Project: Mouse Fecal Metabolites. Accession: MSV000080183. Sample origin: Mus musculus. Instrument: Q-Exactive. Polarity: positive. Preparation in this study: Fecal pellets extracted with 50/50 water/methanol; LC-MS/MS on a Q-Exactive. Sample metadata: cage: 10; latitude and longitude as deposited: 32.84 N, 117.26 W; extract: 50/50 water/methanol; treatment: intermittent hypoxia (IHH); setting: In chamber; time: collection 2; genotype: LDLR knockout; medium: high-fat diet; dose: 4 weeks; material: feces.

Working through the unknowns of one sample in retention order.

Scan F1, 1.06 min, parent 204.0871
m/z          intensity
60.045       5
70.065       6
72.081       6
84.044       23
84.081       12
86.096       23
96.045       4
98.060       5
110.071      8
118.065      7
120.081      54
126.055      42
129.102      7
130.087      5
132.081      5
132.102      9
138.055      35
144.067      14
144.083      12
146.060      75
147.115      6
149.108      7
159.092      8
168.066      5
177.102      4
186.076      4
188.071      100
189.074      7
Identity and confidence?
Best ion formula, uncertain: C8H14NO5+. Much of the strong signal is not assigned to this ion.

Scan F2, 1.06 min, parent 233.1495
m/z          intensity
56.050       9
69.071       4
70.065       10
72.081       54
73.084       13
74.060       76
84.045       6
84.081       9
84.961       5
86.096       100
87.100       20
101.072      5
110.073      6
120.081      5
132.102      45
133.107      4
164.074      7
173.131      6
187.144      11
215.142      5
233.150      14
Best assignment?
Likely formula C10H20N2O4 ([M+H]+, ion C10H21N2O4+). Confidence 0.97.
Ranked candidates for C10H20N2O4 [M+H]+: Threonylleucine, CC(C)CC(NC(=O)C(N)C(C)O)C(=O)O, p=7%; Thr-Ile, CCC(C)C(NC(=O)C(N)C(C)O)C(=O)O, p=6%; something else, p=87%
Assigned peaks: 233.150: C10H21N2O4+ precursor; 187.144: C9H19N2O2+ (loss of CH2O2); 132.102: C6H14NO2+; 120.081: C8H10N+; 101.072: C4H9N2O+; 86.096: C5H12N+; 84.081: C5H10N+; 84.045: C4H6NO+; 74.060: C3H8NO+; 72.081: C4H10N+; 70.065: C4H8N+; 69.071: C5H9+; 56.050: C3H6N+

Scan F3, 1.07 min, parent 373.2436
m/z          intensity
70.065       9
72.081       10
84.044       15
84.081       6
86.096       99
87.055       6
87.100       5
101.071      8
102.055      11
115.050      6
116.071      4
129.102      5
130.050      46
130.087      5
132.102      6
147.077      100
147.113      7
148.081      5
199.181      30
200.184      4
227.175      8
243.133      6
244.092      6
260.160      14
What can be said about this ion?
[M+H]+ of C17H32N4O5; a weak lead is Ile-Ile-Gln, CCC(C)C(N)C(=O)NC(C(=O)NC(CCC(N)=O)C(=O)O)C(C)CC or something close to it. Likely class: Polypeptides. Confidence 0.52.
Ranked candidates for C17H32N4O5 [M+H]+: Leu-Leu-Gln, CC(C)CC(N)C(=O)NC(CC(C)C)C(=O)NC(CCC(N)=O)C(=O)O, p=12%; Ile-Ile-Gln, CCC(C)C(N)C(=O)NC(C(=O)NC(CCC(N)=O)C(=O)O)C(C)CC, p=9%; Leu-Ile-Gln, CCC(C)C(NC(=O)C(N)CC(C)C)C(=O)NC(CCC(N)=O)C(=O)O, p=8%; Ile-Leu-Gln, CCC(C)C(N)C(=O)NC(CC(C)C)C(=O)NC(CCC(N)=O)C(=O)O, p=7%; something else, p=64%
Assigned peaks: 260.160: C11H22N3O4+; 244.092: C9H14N3O5+; 243.133: C11H19N2O4+; 227.175: C12H23N2O2+; 199.181: C11H23N2O+; 147.113: C6H15N2O2+; 147.077: C5H11N2O3+; 132.102: C6H14NO2+; 130.087: C6H12NO2+; 130.050: C5H8NO3+; 129.102: C6H13N2O+; 116.071: C5H10NO2+; 115.050: C4H7N2O2+; 102.055: C4H8NO2+; 101.071: C4H9N2O+; 87.055: C3H7N2O+; 86.096: C5H12N+; 84.081: C5H10N+; 84.044: C4H6NO+; 72.081: C4H10N+; 70.065: C4H8N+

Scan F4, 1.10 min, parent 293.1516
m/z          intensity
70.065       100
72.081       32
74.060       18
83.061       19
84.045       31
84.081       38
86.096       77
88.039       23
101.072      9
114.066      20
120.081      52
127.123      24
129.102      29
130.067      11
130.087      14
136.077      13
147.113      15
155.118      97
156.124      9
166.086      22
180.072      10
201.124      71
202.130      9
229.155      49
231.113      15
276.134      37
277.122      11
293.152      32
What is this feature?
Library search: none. No confident formula. By mass alone: 136.077 C8H10NO+, 130.087 C6H12NO2+, 127.123 C7H15N2+, 120.081 C8H10N+, 101.072 C4H9N2O+, 88.039 C3H6NO2+, 86.096 C5H12N+, 84.081 C5H10N+, 84.045 C4H6NO+, 83.061 C4H7N2+, 74.060 C3H8NO+, 72.081 C4H10N+, 70.065 C4H8N+.

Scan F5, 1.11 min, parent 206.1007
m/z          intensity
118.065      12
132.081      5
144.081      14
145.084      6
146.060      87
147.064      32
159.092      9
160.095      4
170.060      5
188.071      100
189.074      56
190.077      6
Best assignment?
[M+H]+ of C11H12N2O2, probably Tryptophan, NC(Cc1c[nH]c2ccccc12)C(=O)O. The selected precursor is its M+1 isotope peak. Confidence 0.79.

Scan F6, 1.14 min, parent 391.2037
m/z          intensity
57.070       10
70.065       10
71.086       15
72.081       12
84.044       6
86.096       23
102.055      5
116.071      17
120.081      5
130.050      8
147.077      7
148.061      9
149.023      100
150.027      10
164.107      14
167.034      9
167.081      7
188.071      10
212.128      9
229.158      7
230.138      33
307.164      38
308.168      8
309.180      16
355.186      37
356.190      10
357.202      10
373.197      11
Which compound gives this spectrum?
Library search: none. No confident formula. By mass alone: 130.050 C5H8NO3+, 120.081 C8H10N+, 116.071 C5H10NO2+, 86.096 C5H12N+, 84.044 C4H6NO+, 72.081 C4H10N+, 71.086 C5H11+, 70.065 C4H8N+, 57.070 C4H9+.

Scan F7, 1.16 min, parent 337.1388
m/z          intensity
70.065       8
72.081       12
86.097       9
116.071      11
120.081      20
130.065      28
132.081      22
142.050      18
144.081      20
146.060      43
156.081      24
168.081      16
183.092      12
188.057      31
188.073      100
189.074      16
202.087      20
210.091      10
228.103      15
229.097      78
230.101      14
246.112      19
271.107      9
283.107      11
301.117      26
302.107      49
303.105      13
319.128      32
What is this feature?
Likely formula C16H20N2O6 ([M+H]+, ion C16H21N2O6+). Confidence 0.93.
Assigned peaks: 319.128: C16H19N2O5+ (loss of H2O); 301.117: C16H17N2O4+ (loss of 2 H2O); 283.107: C16H15N2O3+ (loss of 3 H2O); 271.107: C15H15N2O3+ (loss of CH6O3); 246.112: C14H16NO3+ (loss of C2H5NO3); 229.097: C13H13N2O2+; 228.103: C14H14NO2+; 210.091: C14H12NO+; 202.087: C12H12NO2+; 188.057: C10H8N2O2+•; 183.092: C12H11N2+; 168.081: C12H10N+; 156.081: C11H10N+; 146.060: C9H8NO+; 144.081: C10H10N+; 142.050: C6H8NO3+; 132.081: C9H10N+; 130.065: C9H8N+; 120.081: C8H10N+; 116.071: C5H10NO2+; 86.097: C5H12N+; 72.081: C4H10N+; 70.065: C4H8N+

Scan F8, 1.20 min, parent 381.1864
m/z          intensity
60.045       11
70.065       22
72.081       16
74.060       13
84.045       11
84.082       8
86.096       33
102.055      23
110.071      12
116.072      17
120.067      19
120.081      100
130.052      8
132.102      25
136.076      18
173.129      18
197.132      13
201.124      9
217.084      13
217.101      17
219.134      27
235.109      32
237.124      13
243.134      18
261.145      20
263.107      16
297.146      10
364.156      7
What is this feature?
Likely formula C15H28N2O9 ([M+H]+, ion C15H29N2O9+). Confidence 0.71.
Assigned peaks: 297.146: C14H21N2O5+ (loss of CH8O4); 261.145: C11H21N2O5+; 243.134: C11H19N2O4+; 237.124: C12H17N2O3+; 235.109: C12H15N2O3+; 219.134: C9H19N2O4+; 201.124: C9H17N2O3+; 173.129: C8H17N2O2+; 136.076: C8H10NO+; 132.102: C6H14NO2+; 120.081: C8H10N+; 102.055: C4H8NO2+; 86.096: C5H12N+; 84.082: C5H10N+; 84.045: C4H6NO+; 74.060: C3H8NO+; 72.081: C4H10N+; 70.065: C4H8N+; 60.045: C2H6NO+

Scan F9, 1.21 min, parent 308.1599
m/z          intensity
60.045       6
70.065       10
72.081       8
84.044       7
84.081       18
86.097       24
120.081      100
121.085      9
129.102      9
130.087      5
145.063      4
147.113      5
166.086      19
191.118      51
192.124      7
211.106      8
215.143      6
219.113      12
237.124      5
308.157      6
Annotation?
[M+H]+ of C15H21N3O4; a weak lead is H-Ala-Phe-Ala-OH, CC(N)C(=O)NC(Cc1ccccc1)C(=O)NC(C)C(=O)O or something close to it. Confidence 0.51.
Ranked candidates for C15H21N3O4 [M+H]+: H-Ala-Phe-Ala-OH, CC(N)C(=O)NC(Cc1ccccc1)C(=O)NC(C)C(=O)O, p=11%; something else, p=89%
Assigned peaks: 237.124: C12H17N2O3+ (loss of C3H5NO); 219.113: C12H15N2O2+ (loss of C3H7NO2); 191.118: C11H15N2O+; 166.086: C9H12NO2+; 147.113: C6H15N2O2+; 130.087: C6H12NO2+; 129.102: C6H13N2O+; 120.081: C8H10N+; 86.097: C5H12N+; 84.081: C5H10N+; 84.044: C4H6NO+; 72.081: C4H10N+; 70.065: C4H8N+; 60.045: C2H6NO+

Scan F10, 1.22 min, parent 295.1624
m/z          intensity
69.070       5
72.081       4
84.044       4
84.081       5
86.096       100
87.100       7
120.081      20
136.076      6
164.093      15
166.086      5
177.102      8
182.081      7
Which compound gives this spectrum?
Likely H-Leu-Tyr-OH, CC(C)CC(N)C(=O)NC(Cc1ccc(O)cc1)C(=O)O or a close isomer (C15H22N2O4, [M+H]+). Likely class: Carboxylic acids and derivatives. Confidence 0.86.
Ranked candidates for C15H22N2O4 [M+H]+: Ile-Tyr, CCC(C)C(N)C(=O)NC(Cc1ccc(O)cc1)C(=O)O, p=27%; H-Leu-Tyr-OH, CC(C)CC(N)C(=O)NC(Cc1ccc(O)cc1)C(=O)O, p=11%; something else, p=62%
Assigned peaks: 182.081: C9H12NO3+; 177.102: C10H13N2O+; 166.086: C9H12NO2+; 136.076: C8H10NO+; 120.081: C8H10N+; 86.096: C5H12N+; 84.081: C5H10N+; 84.044: C4H6NO+; 72.081: C4H10N+; 69.070: C5H9+

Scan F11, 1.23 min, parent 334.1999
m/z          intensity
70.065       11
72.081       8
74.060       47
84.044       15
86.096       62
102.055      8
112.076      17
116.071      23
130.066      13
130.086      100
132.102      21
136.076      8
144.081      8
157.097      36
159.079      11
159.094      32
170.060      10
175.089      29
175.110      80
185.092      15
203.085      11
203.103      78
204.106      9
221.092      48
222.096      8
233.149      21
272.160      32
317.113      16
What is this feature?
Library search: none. No confident formula. By mass alone: 144.081 C10H10N+, 130.066 C9H8N+, 116.071 C5H10NO2+, 102.055 C4H8NO2+, 86.096 C5H12N+, 84.044 C4H6NO+, 74.060 C3H8NO+, 72.081 C4H10N+, 70.065 C4H8N+.

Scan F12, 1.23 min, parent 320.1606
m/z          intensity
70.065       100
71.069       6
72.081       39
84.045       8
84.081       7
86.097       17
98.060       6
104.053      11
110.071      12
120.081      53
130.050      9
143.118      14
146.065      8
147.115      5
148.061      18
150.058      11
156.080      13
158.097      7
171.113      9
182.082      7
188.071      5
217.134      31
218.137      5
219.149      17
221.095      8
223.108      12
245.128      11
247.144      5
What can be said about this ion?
Best ion formula, uncertain: C16H22N3O4+. A better scan would help confirm this. Confidence 0.66.
Assigned peaks: 247.144: C14H19N2O2+ (loss of C2H3NO2); 245.128: C14H17N2O2+ (loss of C2H5NO2); 223.108: C11H15N2O3+ (loss of C5H7NO); 219.149: C13H19N2O+; 217.134: C13H17N2O+; 188.071: C11H10NO2+; 182.082: C9H12NO3+; 171.113: C8H15N2O2+; 158.097: C11H12N+; 148.061: C5H10NO4+; 143.118: C7H15N2O+; 130.050: C5H8NO3+; 120.081: C8H10N+; 110.071: C5H8N3+; 98.060: C5H8NO+; 86.097: C5H12N+; 84.081: C5H10N+; 84.045: C4H6NO+; 72.081: C4H10N+; 70.065: C4H8N+

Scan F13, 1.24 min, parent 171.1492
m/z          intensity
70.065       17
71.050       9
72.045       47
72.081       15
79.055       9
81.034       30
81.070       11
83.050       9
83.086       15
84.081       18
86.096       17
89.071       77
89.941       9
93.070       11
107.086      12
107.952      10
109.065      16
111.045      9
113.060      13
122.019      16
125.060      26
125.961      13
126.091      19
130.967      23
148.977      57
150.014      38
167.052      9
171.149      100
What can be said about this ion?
Best ion formula, uncertain: C9H19N2O+. Confidence 0.55.
Assigned peaks: 171.149: C9H19N2O+ precursor; 126.091: C7H12NO+ (loss of C2H7N); 107.086: C8H11+ (loss of CH8N2O); 93.070: C7H9+ (loss of C2H10N2O); 89.071: C3H9N2O+ (loss of C6H10); 86.096: C5H12N+ (loss of C4H7NO); 84.081: C5H10N+ (loss of C4H9NO); 83.086: C6H11+ (loss of C3H8N2O); 83.050: C5H7O+ (loss of C4H12N2); 81.070: C6H9+ (loss of C3H10N2O); 81.034: C5H5O+ (loss of C4H14N2); 79.055: C6H7+ (loss of C3H12N2O); 72.081: C4H10N+ (loss of C5H9NO); 72.045: C3H6NO+ (loss of C6H13N); 71.050: C4H7O+; 70.065: C4H8N+

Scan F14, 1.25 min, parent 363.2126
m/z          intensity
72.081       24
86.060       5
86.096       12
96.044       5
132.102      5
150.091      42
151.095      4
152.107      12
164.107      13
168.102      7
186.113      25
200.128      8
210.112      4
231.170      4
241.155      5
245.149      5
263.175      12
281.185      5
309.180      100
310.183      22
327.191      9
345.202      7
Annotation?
Likely formula C16H30N2O7 ([M+H]+, ion C16H31N2O7+). Confidence 0.74.
Assigned peaks: 345.202: C16H29N2O6+ (loss of H2O); 327.191: C16H27N2O5+ (loss of 2 H2O); 309.180: C16H25N2O4+ (loss of 3 H2O); 281.185: C15H25N2O3+ (loss of CH6O4); 263.175: C15H23N2O2+; 245.149: C11H21N2O4+; 241.155: C12H21N2O3+; 231.170: C11H23N2O3+; 200.128: C10H18NO3+; 186.113: C9H16NO3+; 168.102: C9H14NO2+; 164.107: C10H14NO+; 152.107: C9H14NO+; 150.091: C9H12NO+; 132.102: C6H14NO2+; 96.044: C5H6NO+; 86.096: C5H12N+; 86.060: C4H8NO+; 72.081: C4H10N+

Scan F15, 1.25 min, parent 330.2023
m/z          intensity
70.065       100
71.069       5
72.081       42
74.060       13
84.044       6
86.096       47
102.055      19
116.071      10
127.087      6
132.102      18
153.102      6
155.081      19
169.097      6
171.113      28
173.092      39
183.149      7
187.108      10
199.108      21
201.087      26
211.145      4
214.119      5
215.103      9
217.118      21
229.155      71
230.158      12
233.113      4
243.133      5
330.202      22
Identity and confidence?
Likely formula C15H27N3O5 ([M+H]+, ion C15H28N3O5+). Confidence 0.86.
Assigned peaks: 330.202: C15H28N3O5+ precursor; 243.133: C11H19N2O4+ (loss of C4H9NO); 233.113: C9H17N2O5+ (loss of C6H11N); 229.155: C11H21N2O3+; 217.118: C9H17N2O4+; 215.103: C9H15N2O4+; 214.119: C9H16N3O3+; 211.145: C11H19N2O2+; 201.087: C8H13N2O4+; 199.108: C9H15N2O3+; 187.108: C8H15N2O3+; 183.149: C10H19N2O+; 173.092: C7H13N2O3+; 171.113: C8H15N2O2+; 169.097: C8H13N2O2+; 155.081: C7H11N2O2+; 153.102: C8H13N2O+; 132.102: C6H14NO2+; 127.087: C6H11N2O+; 116.071: C5H10NO2+; 102.055: C4H8NO2+; 86.096: C5H12N+; 84.044: C4H6NO+; 74.060: C3H8NO+; 72.081: C4H10N+; 70.065: C4H8N+

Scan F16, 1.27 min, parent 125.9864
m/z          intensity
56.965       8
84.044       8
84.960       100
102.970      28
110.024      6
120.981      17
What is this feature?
Probably not a sample metabolite as such: calcium adduct ion, CaC3H4NO2+. Confidence 0.65.

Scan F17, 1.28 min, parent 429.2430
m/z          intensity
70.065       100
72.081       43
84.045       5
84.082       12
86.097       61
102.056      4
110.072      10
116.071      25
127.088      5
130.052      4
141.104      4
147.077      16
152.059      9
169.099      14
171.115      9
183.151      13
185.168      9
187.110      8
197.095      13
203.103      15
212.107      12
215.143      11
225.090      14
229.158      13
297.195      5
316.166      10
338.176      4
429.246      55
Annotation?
Best ion formula, uncertain: C18H33N6O6+. A better scan would help confirm this. Confidence 0.56.
Assigned peaks: 429.246: C18H33N6O6+ precursor; 316.166: C17H22N3O3+; 212.107: C14H14NO+; 197.095: C14H13O+; 147.077: C5H11N2O3+; 127.088: C6H11N2O+; 116.071: C5H10NO2+; 102.056: C4H8NO2+; 86.097: C5H12N+; 84.082: C5H10N+; 84.045: C4H6NO+; 72.081: C4H10N+; 70.065: C4H8N+

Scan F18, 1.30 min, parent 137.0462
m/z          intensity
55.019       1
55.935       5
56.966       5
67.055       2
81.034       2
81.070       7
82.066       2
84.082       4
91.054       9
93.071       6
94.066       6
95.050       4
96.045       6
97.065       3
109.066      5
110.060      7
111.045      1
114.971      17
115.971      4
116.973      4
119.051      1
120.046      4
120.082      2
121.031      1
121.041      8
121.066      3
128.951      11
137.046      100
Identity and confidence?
Likely formula C5H4N4O ([M+H]+, ion C5H5N4O+).

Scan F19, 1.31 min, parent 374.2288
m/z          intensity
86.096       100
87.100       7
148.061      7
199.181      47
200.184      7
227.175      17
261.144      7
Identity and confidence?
[M+H]+ of C17H31N3O6; a weak lead is Ile-Ile-Glu, CCC(C)C(N)C(=O)NC(C(=O)NC(CCC(=O)O)C(=O)O)C(C)CC or something close to it. Confidence 0.51.
Ranked candidates for C17H31N3O6 [M+H]+: Ile-Ile-Glu, CCC(C)C(N)C(=O)NC(C(=O)NC(CCC(=O)O)C(=O)O)C(C)CC, p=16%; Leu-Leu-Glu, CC(C)CC(N)C(=O)NC(CC(C)C)C(=O)NC(CCC(=O)O)C(=O)O, p=10%; Ile-Leu-Glu, CCC(C)C(N)C(=O)NC(CC(C)C)C(=O)NC(CCC(=O)O)C(=O)O, p=7%; Leu-Ile-Glu, CCC(C)C(NC(=O)C(N)CC(C)C)C(=O)NC(CCC(=O)O)C(=O)O, p=5%; something else, p=62%
Assigned peaks: 261.144: C11H21N2O5+; 227.175: C12H23N2O2+; 199.181: C11H23N2O+; 148.061: C5H10NO4+; 86.096: C5H12N+
